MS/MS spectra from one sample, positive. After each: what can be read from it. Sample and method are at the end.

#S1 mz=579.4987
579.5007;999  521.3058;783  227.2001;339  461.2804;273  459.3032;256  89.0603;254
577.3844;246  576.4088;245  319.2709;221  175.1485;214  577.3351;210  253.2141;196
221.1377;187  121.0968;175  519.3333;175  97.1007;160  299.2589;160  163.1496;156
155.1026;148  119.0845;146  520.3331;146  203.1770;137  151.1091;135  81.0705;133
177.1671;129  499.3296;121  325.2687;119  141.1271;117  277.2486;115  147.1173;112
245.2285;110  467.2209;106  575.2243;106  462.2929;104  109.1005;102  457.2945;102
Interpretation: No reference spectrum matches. No confident formula. Fragments with one fitting formula: 141.1271 C9H17O+, 121.0968 C4H13N2O2+, 109.1005 C8H13+, 97.1007 C7H13+. Retention 6.7 min.

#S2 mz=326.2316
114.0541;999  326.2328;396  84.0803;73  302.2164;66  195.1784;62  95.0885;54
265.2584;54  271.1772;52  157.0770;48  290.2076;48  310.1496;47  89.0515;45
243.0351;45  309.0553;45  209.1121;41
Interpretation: The ion is C18H32NO4+. This scan alone may not settle the call. Retention 4.2 min.
Annotated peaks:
  84.0803 = C5H10N+
  114.0541 = C5H8NO2+
  326.2328 = precursor

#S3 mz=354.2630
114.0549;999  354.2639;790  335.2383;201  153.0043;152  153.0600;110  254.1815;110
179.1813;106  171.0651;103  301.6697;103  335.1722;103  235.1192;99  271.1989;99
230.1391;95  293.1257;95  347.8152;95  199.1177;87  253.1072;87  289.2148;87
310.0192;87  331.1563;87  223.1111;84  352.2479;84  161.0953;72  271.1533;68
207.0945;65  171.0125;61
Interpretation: The ion is C20H36NO4+. This scan alone may not settle the call. Retention 4.5 min.
Annotated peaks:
  114.0549 = C5H8NO2+
  161.0953 = C11H13O+
  171.0651 = C8H11O4+
  230.1391 = C11H20NO4+
  289.2148 = C19H29O2+
  354.2639 = precursor

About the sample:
Organism: Homo sapiens
Instrument: maXis
Study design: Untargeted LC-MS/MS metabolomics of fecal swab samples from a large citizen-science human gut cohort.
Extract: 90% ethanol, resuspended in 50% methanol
Clinical group: unhealthy (not otherwise specified)
Material: feces
Dataset: AmericanGut3K dataset
Accession: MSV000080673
